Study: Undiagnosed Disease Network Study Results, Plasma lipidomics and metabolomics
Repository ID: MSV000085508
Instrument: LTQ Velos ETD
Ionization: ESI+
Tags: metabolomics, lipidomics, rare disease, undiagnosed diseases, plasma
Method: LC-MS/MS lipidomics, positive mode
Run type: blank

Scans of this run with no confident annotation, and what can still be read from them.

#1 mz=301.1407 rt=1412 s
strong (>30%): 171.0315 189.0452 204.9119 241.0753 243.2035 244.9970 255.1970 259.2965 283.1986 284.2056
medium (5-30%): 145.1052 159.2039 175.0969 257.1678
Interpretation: Composition C16H22NaO4+; not identified further. This ion alone may not settle the call. Some main peaks are unassigned, so the spectrum may be mixed.

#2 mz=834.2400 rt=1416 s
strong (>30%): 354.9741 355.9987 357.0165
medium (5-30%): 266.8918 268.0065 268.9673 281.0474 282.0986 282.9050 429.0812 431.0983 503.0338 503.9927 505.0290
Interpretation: Likely siloxane background ion. This scan alone may not settle the call.

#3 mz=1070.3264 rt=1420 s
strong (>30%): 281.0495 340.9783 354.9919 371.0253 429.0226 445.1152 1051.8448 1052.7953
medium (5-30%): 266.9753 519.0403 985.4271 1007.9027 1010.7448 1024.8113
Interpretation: Likely siloxane background ion. This scan alone may not settle the call.

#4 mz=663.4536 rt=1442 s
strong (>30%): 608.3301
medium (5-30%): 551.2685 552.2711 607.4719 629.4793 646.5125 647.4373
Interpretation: Composition C42H64O4P+; not identified further. This scan alone may not settle the call. Some main peaks are unassigned, so the spectrum may be mixed.

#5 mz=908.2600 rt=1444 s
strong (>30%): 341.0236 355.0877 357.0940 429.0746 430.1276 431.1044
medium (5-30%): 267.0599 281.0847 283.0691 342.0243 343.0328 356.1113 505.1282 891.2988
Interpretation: Likely siloxane background ion. This scan alone may not settle the call.

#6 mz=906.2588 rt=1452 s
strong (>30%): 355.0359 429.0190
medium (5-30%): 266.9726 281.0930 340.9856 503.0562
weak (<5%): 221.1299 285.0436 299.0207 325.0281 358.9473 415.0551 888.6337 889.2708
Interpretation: Likely siloxane background ion. This scan alone may not settle the call.

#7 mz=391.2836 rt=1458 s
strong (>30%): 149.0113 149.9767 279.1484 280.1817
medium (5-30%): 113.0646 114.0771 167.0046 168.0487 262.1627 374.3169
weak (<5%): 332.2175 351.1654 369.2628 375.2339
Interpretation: Tentative composition C24H39O4+. This scan alone may not settle the call. Some main peaks are unassigned, so the spectrum may be mixed.

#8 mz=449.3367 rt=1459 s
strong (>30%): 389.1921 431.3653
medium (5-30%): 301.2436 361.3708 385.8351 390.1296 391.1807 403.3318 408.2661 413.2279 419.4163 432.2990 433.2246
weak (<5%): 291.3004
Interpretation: Tentative composition C26H45N2O4+. This scan alone may not settle the call. Some main peaks are unassigned, so the spectrum may be mixed.
